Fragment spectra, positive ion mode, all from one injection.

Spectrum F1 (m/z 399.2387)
81.0711;28
93.0712;20
97.1014;64 = C7H13+
107.0868;29
109.1015;100 = C8H13+
125.0960;96
173.1192;20
189.1120;70 = C9H17O4+
227.1273;47 = C12H19O4+
399.2378;97 = C21H35O7+ precursor
ID: Ion C21H35O7+, likely [M+H]+ of C21H34O7; structure open. Elutes at 263 s.

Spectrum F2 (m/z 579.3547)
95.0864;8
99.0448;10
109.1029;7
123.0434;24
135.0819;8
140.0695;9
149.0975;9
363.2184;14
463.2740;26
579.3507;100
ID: By mass alone: 99.0448 C5H7O2+, 95.0864 C7H11+. No confident formula. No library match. Elutes at 275 s.

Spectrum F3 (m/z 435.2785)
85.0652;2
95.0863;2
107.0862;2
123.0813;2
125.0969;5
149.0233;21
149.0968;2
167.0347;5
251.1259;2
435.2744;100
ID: By mass alone: 149.0968 C10H13O+, 107.0862 C8H11+, 95.0863 C7H11+, 85.0652 C5H9O+. No confident formula. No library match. Elutes at 274 s.

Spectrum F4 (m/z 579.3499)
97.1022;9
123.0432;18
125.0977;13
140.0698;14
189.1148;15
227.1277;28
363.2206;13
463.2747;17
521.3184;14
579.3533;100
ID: Ion formula probably C32H51O9+. A better scan would help confirm this. Elutes at 269 s.

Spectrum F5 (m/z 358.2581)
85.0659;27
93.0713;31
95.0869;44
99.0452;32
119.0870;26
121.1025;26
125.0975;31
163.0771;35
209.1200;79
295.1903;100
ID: Ion formula probably C19H36NO5+. The call may need more than this one scan. Elutes at 265 s.

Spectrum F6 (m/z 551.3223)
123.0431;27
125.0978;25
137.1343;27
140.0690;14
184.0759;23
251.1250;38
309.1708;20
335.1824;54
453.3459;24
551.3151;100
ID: Neutral losses: H3PO4 to 453.3459. No confident formula. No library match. Elutes at 264 s.

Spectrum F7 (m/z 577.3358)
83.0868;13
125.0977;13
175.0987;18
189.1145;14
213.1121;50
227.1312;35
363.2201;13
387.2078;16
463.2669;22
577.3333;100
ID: No confident formula. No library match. Elutes at 263 s.

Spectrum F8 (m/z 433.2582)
81.0710;3
93.0709;5 = C7H9+
95.0867;4 = C7H11+
107.0870;4
111.0814;4 = C7H11O+
123.0819;5
125.0969;5
151.1130;4
417.2623;4
433.2575;100 = C25H37O6+ precursor
ID: Ion formula probably C25H37O6+. Elutes at 282 s.

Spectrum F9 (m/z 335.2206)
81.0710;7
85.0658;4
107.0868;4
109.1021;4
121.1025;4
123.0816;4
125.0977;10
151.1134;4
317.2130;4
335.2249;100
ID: By mass alone: 109.1021 C8H13+. No confident formula. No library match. Elutes at 278 s.

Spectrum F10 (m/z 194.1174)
89.0603;6
93.0703;19 = C7H9+
107.0858;9 = C8H11+ loss of C3H5NO2
113.9638;17
131.9743;10
135.0439;50 = C8H7O2+ loss of C3H9N
135.1168;25 = C10H15+ loss of CHNO2
136.1220;6
150.1275;6 = C10H16N+ loss of CO2
194.1174;100 = C11H16NO2+ precursor
ID: Ion C11H16NO2+, likely [M+H]+ of C11H15NO2; structure open. Elutes at 267 s.

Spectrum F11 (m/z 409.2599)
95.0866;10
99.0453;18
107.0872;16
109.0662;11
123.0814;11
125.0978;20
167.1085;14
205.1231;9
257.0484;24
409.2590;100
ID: No confident formula. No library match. Elutes at 280 s.

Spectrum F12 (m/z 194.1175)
89.0611;6
107.0858;4 = C8H11+ loss of C3H5NO2
113.9639;16
121.1012;5 = C9H13+ loss of C2H3NO2
131.9742;10
135.0441;44 = C8H7O2+ loss of C3H9N
135.1167;4 = C10H15+ loss of CHNO2
136.0473;4
177.1638;5
194.1174;100 = C11H16NO2+ precursor
ID: Composition C11H16NO2+; not identified further. A better scan would help confirm this. Elutes at 273 s.

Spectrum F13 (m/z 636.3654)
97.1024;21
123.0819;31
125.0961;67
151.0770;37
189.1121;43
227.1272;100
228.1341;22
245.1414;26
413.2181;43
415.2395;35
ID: No confident formula. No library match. Elutes at 267 s.

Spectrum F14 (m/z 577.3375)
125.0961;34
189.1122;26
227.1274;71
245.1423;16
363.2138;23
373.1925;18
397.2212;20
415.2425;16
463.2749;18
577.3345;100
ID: No confident formula. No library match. Elutes at 269 s.

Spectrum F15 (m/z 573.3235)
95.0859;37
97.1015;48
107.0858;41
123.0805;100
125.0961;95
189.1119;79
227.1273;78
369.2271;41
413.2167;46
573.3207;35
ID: By mass alone: 107.0858 C8H11+, 97.1015 C7H13+, 95.0859 C7H11+. No confident formula. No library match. Elutes at 282 s.

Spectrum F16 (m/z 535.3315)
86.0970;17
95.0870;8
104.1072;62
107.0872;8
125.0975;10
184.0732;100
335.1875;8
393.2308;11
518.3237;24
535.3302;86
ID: By mass alone: 104.1072 C5H14NO+, 86.0970 C5H12N+. Commonly read as 104.1072 (choline), though other structures fit. No confident formula. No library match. Elutes at 265 s.

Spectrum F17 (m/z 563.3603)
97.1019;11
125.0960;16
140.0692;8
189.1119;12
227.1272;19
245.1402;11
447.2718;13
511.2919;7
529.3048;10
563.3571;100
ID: By mass alone: 97.1019 C7H13+. No confident formula. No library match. Elutes at 271 s.

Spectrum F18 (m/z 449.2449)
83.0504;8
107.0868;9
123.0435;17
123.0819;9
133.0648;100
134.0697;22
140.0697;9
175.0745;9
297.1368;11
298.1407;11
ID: No confident formula. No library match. Elutes at 278 s.

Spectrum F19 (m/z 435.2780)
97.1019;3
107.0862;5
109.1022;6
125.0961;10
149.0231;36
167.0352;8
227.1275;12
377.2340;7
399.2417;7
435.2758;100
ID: Ion formula probably C21H40NO8+. What was isolated is the M+1 isotope of that ion. Elutes at 266 s.

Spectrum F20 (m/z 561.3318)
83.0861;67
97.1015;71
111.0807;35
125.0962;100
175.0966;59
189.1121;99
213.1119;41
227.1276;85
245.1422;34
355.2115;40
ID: By mass alone: 111.0807 C7H11O+, 97.1015 C7H13+, 83.0861 C6H11+. No confident formula. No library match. Elutes at 277 s.

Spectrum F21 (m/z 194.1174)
89.0602;5
93.0713;5
107.0492;5 = C7H7O+ loss of C4H9NO
107.0868;4
113.9638;15
131.9742;12
135.0439;48 = C8H7O2+ loss of C3H9N
135.1184;4
136.0476;5
194.1173;100 = C11H16NO2+ precursor
ID: Composition C11H16NO2+; not identified further. A better scan would help confirm this. Elutes at 285 s.

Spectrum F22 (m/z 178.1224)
88.0228;3
91.0546;15 = C7H7+ loss of C4H9NO
119.0492;52 = C8H7O+ loss of C3H9N
120.0528;5
121.0660;3
147.0458;9
149.0231;20
150.0266;20
161.0598;5
178.1223;100 = C11H16NO+ precursor
ID: Ion C11H16NO+, likely [M]+ of C11H16NO; structure open. Elutes at 266 s.
Structure candidates for C11H16NO [M]+, most likely first: (2-formylphenyl)methyl-trimethylazanium, C[N+](C)(C)Cc1ccccc1C=O (0.30) | (3-formylphenyl)methyl-trimethylazanium, C[N+](C)(C)Cc1cccc(C=O)c1 (0.25) | trimethyl(phenacyl)azanium, C[N+](C)(C)CC(=O)c1ccccc1 (0.09) | other (0.36)

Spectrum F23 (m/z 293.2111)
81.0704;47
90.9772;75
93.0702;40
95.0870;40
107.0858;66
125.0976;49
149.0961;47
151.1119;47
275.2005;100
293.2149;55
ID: Neutral losses: H2O to 275.2005. By mass alone: 151.1119 C10H15O+, 107.0858 C8H11+, 93.0702 C7H9+, 81.0704 C6H9+. No confident formula. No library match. Elutes at 276 s.

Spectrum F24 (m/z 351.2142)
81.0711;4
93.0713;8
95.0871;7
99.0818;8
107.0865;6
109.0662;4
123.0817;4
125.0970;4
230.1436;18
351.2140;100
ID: By mass alone: 107.0865 C8H11+. No confident formula. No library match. Elutes at 277 s.

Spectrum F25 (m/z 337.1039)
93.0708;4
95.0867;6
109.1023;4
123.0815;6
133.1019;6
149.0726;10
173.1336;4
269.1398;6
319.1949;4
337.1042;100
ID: Ion formula probably C18H18NaO5+. Elutes at 277 s.

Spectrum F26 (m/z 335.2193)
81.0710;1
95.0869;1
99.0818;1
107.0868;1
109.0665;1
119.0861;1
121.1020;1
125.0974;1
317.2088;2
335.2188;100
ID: Neutral losses: H2O to 317.2088. By mass alone: 121.1020 C9H13+, 119.0861 C9H11+. No confident formula. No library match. Elutes at 272 s.

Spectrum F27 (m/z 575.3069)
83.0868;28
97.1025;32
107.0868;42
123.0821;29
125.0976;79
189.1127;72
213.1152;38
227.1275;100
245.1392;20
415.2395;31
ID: Composition C28H47O12+; not identified further. A better scan would help confirm this. Elutes at 279 s.

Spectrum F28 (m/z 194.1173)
81.0712;5
89.0604;5
107.0507;4
109.1026;6
113.9640;15
131.9742;10
135.0440;55 = C8H7O2+ loss of C3H9N
135.1167;4 = C10H15+ loss of CHNO2
136.0473;6
194.1173;100 = C11H16NO2+ precursor
ID: Composition C11H16NO2+; not identified further. A better scan would help confirm this. Elutes at 279 s.

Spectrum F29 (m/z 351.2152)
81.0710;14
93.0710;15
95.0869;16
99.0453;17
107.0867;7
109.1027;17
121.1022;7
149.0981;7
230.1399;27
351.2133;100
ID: No confident formula. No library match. Elutes at 268 s.

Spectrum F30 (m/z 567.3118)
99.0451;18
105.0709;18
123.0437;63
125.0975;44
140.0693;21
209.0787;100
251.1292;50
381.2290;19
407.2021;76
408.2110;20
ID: No confident formula. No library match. Elutes at 273 s.

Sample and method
Source given for the study: drinking fountain
Mass spectrometer: Q Exactive
Preparation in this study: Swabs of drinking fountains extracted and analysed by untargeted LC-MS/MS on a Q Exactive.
Material: drinking fountain swab
Setting: public drinking fountain
Project: Wide MS Course Human Habitat Group 5
MassIVE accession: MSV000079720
